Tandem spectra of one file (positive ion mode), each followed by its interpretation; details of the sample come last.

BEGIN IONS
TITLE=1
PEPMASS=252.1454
127.040 150
148.065 39
149.083 62 C7H9N4+
176.093 999 C8H10N5+
177.091 67
182.998 84
201.007 48
234.135 412 C11H16N5O+
235.138 49
252.145 75 C11H18N5O2+ precursor
END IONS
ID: Ion C11H18N5O2+, likely [M+H]+ of C11H17N5O2; structure open. Likely class: Imidazopyrimidines. tR 69 s.
Ranked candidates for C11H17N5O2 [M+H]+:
  1-[[9-[(2R)-2-hydroxypropyl]purin-6-yl]amino]propan-2-ol, CC(O)CNc1ncnc2c1ncn2CC(C)O: 0.44
  none of these: 0.56

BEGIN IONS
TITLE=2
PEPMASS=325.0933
109.028 85 C6H5O2+
121.065 67 C8H9O+
127.039 999 C6H7O3+
145.030 71 C9H5O2+
149.061 84 C9H9O2+
153.055 380 C8H9O3+
155.075 55
161.062 55
167.032 64
177.055 360 C10H9O3+
178.055 60
181.050 480 C9H9O4+
182.052 48
201.054 55
233.084 59 C13H13O4+
251.096 55
END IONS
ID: Ion formula probably C15H17O8+. tR 158 s.

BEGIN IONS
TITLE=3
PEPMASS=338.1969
91.055 92 C7H7+
98.097 40
107.050 93 C7H7O+
119.050 230 C8H7O+
129.141 46
131.086 40 C10H11+
147.045 999 C9H7O2+
148.051 102
159.044 45 C10H7O2+
159.082 112 C11H11O+
187.076 189
188.165 50 C10H22NO2+
205.087 367 C12H13O3+
206.088 79
262.144 163 C15H20NO3+
279.039 42
310.202 59 C17H28NO4+
333.222 95
END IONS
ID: Ion formula probably C18H28NO5+. tR 237 s.

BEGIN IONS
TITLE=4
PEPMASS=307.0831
127.039 542 C6H7O3+
128.041 27
133.065 35
145.062 34
153.055 81 C8H9O3+
159.084 42
161.061 94 C10H9O2+
181.051 999 C9H9O4+
182.054 114
187.076 78 C12H11O2+
189.056 159 C11H9O3+
191.067 21
193.052 38
202.106 48
205.050 52 C11H9O4+
205.087 25
215.071 95 C13H11O3+
233.081 218 C13H13O4+
END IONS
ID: Ion C15H15O7+, likely [M+H]+ of C15H14O7; structure open. tR 207 s.

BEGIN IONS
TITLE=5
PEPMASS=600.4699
89.061 655 C4H9O2+
133.087 999 C6H13O3+
134.090 45
177.113 423 C8H17O4+
221.142 94
355.276 65
365.109 110
383.318 112
415.254 477 C18H39O10+
416.264 74
467.416 77
END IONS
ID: [M+NH4]+ of C30H62O10; probably Polidocanol, CCCCCCCCCCCCOCCOCCOCCOCCOCCOCCOCCOCCOCCO or a near isomer. Likely class: Organooxygen compounds. tR 441 s.
Ranked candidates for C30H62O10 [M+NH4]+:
  Polidocanol, CCCCCCCCCCCCOCCOCCOCCOCCOCCOCCOCCOCCOCCO: 0.72
  none of these: 0.28

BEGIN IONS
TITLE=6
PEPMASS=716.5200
81.070 35
95.084 31
97.103 22
109.100 32
184.072 37
239.237 63 C16H31O+
263.239 77 C18H31O+
282.279 24
306.277 53
313.278 30
365.109 20
575.424 30
575.505 999 C37H67O4+
576.508 397
577.510 97
600.504 23
714.482 275
714.985 223
END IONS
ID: Ion formula probably C39H75NO8P+. Likely class: Glycerophospholipids. This scan alone may not settle the call. tR 554 s.

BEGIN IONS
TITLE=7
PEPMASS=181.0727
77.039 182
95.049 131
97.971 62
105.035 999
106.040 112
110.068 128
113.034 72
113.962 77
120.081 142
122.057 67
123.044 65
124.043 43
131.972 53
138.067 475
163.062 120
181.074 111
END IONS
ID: Ion formula probably C7H9N4O2+. Much of the strong signal is not assigned to this ion. tR 138 s.

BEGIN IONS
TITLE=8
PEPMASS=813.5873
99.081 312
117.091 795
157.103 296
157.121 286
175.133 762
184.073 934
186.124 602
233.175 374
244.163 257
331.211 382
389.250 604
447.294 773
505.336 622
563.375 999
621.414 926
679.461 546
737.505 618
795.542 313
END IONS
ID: By mass alone: 157.103 C12H13+. tR 595 s.

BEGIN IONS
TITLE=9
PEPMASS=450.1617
101.024 25
109.030 21
127.039 999 C6H7O3+
128.043 57
141.104 22
145.050 48 C6H9O4+
167.034 131 C8H7O4+
181.050 33
195.064 19
223.061 78 C11H11O5+
235.060 21
241.071 67 C11H13O6+
242.078 35
242.107 38
253.070 34
271.081 35
293.064 125
349.094 23
END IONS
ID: Ion formula probably C18H28NO12+. Another ion of the same compound would help confirm this. tR 45 s.

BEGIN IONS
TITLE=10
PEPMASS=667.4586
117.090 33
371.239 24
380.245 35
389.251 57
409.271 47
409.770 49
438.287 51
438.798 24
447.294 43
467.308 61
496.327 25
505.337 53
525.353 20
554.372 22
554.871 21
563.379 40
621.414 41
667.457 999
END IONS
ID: Precursor loses C2H6O to 621.414. tR 680 s.

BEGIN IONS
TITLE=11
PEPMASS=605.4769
183.174 50 C12H23O+
355.285 166
356.290 42
365.111 66
377.270 86 C21H38NaO4+
383.321 146
467.410 178
605.477 999 C35H66NaO6+ precursor
END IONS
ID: Ion formula probably C35H66NaO6+. tR 518 s.

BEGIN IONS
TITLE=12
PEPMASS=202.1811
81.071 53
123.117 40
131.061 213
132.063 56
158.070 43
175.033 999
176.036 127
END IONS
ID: Ion formula probably C11H24NO2+. tR 152 s.

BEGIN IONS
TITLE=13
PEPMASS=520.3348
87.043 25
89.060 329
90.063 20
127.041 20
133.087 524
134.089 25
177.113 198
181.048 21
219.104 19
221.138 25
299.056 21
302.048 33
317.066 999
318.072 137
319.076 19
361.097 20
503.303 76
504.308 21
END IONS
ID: Ion formula probably C22H50NO12+. Much of the strong signal is not assigned to this ion. tR 199 s.

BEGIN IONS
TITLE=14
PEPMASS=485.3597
102.092 717 C5H12NO+
103.096 62
123.117 81 C9H15+
124.123 34
127.040 132 C6H7O3+
128.108 69 C7H14NO+
139.037 42
153.019 173 C7H5O4+
184.170 140 C11H22NO+
195.032 64
219.028 63
302.197 330 C15H28NO5+
303.198 60
321.058 40
485.360 999 C26H49N2O6+ precursor
END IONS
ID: [M+H]+ of C26H48N2O6; best candidate, uncertain: CC1(C)CC(OC(=O)CCC(=O)OC2CC(C)(C)N(CCO)C(C)(C)C2)CC(C)(C)N1CCO. tR 146 s.
Ranked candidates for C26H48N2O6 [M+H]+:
  CC1(C)CC(OC(=O)CCC(=O)OC2CC(C)(C)N(CCO)C(C)(C)C2)CC(C)(C)N1CCO: 0.69
  CCON1C(C)(C)CC(OC(=O)CCC(=O)OC2CC(C)(C)N(OCC)C(C)(C)C2)CC1(C)C: 0.04
  none of these: 0.27

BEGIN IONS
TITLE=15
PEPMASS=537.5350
281.295 168 C18H37N2+
282.280 999 C18H36NO+
283.284 254
284.281 45
299.308 262 C18H39N2O+
300.309 71
310.317 26
537.541 49 C34H69N2O2+ precursor
END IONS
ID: Tentatively N-[2-(hexadecanoylamino)ethyl]hexadecanamide, CCCCCCCCCCCCCCCC(=O)NCCNC(=O)CCCCCCCCCCCCCCC or a related isomer (C34H68N2O2, [M+H]+). Likely class: Fatty Acyls. tR 693 s.
Ranked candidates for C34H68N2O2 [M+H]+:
  N-[2-(hexadecanoylamino)ethyl]hexadecanamide, CCCCCCCCCCCCCCCC(=O)NCCNC(=O)CCCCCCCCCCCCCCC: 0.68
  none of these: 0.32

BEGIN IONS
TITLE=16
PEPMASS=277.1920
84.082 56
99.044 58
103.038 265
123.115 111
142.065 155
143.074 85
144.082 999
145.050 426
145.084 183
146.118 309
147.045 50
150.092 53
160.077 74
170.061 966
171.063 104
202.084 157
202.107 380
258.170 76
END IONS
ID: Ion formula probably C16H25N2O2+. Much of the strong signal is not assigned to this ion. tR 186 s.

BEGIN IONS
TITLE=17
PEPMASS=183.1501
72.082 999 C4H10N+
73.084 43
83.058 33
97.968 48
110.072 74
113.036 25
118.944 26
122.059 41
123.045 28
138.066 200
163.064 32
181.073 129
END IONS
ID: Ion formula probably C10H19N2O+. tR 228 s.

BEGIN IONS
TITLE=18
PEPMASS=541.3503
150.091 164 C9H12NO+
344.257 122
361.283 143
439.298 508 C27H39N2O3+
440.304 151
443.323 94
451.299 202 C28H39N2O3+
452.303 123 C25H42NO6+
457.306 999
458.311 268
469.309 160 C28H41N2O4+
470.311 129 C25H44NO7+
487.318 283 C28H43N2O5+
488.327 84
505.327 180 C28H45N2O6+
523.339 273 C28H47N2O7+
524.343 143
541.351 281 C28H49N2O8+ precursor
END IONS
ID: Ion C28H49N2O8+, likely [M+H]+ of C28H48N2O8; structure open. tR 292 s.

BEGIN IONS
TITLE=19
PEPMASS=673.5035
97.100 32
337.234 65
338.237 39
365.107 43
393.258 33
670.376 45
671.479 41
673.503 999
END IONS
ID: Ion formula probably C39H70NaO7+. This scan alone may not settle the call. tR 578 s.

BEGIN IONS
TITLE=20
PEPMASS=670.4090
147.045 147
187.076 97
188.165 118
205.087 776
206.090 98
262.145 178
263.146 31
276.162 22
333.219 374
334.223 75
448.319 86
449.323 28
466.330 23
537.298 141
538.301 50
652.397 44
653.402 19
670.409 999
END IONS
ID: Tentative formulas, best first: C37H56N3O8+, score 0.11. tR 238 s.

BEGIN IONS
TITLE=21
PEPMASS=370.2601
103.054 41 C8H7+
105.032 80
121.066 999 C8H9O+
122.069 62
133.066 42 C9H9O+
137.060 32
160.076 56 C10H10NO+
161.098 149 C11H13O+
175.038 29
179.107 667 C11H15O2+
180.113 43
188.073 61
197.083 43 C10H13O4+
206.083 27
207.064 47
370.256 36 C20H36NO5+ precursor
END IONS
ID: Ion formula probably C20H36NO5+. tR 185 s.

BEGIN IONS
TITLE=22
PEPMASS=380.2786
72.082 549 C4H10N+
81.072 239
93.071 173 C7H9+
95.085 277 C7H11+
113.061 196 C6H9O2+
119.088 196
147.118 198 C11H15+
154.090 190
194.118 230 C11H16NO2+
203.183 281
245.190 225 C17H25O+
255.178 251
263.200 229 C17H27O2+
344.260 509 C22H34NO2+
345.269 176
361.287 474
362.269 999 C22H36NO3+
363.278 206
END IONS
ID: Ion formula probably C22H38NO4+. tR 292 s.

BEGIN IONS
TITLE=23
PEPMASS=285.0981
118.066 68
127.040 993 C6H7O3+
129.046 71
141.055 999 C7H9O3+
142.058 183
144.082 80
146.060 140
156.068 61
159.083 76
161.058 49
177.092 64 C11H13O2+
188.072 83
189.060 56
197.014 59
201.058 120
224.093 53
283.109 275
285.098 53 C13H17O7+ precursor
END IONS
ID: Ion formula probably C13H17O7+. tR 170 s.

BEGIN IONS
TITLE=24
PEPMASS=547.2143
144.078 41
146.062 68 C9H8NO+
159.093 49 C10H11N2+
188.071 999 C11H10NO2+
189.075 120
190.077 19
205.097 235 C11H13N2O2+
206.099 43
END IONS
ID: Ion formula probably C23H35N2O13+. Another ion of the same compound would help confirm this. tR 99 s.

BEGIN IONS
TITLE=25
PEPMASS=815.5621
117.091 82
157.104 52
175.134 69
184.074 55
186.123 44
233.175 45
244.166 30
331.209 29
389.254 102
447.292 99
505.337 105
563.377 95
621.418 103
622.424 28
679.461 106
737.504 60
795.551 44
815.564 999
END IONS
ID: Precursor loses HF to 795.551. tR 597 s.

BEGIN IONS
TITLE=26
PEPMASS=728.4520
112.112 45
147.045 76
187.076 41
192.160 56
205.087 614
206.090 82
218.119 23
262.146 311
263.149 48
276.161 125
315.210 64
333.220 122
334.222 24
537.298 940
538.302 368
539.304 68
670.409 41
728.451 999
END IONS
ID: Tentative formulas, best first: C38H67NO10P+, score 0.33. tR 240 s.

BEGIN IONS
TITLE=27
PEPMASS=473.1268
109.033 66
127.040 54 C6H7O3+
132.100 117
209.050 55
242.101 149
276.078 106
311.074 566 C12H16NaO8+
312.075 69
473.126 999 C18H26NaO13+ precursor
END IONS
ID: Ion formula probably C18H26NaO13+. Another ion of the same compound would help confirm this. tR 42 s.

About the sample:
Source given for the study: food metagenome
Acquired on: maXis
Preparation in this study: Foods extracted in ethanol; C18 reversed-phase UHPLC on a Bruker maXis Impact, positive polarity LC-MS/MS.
Material: food
Method: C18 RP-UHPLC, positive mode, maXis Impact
Dose: 1x dilution
Extract: ethanol
Study: FOOD Project - Plate 1
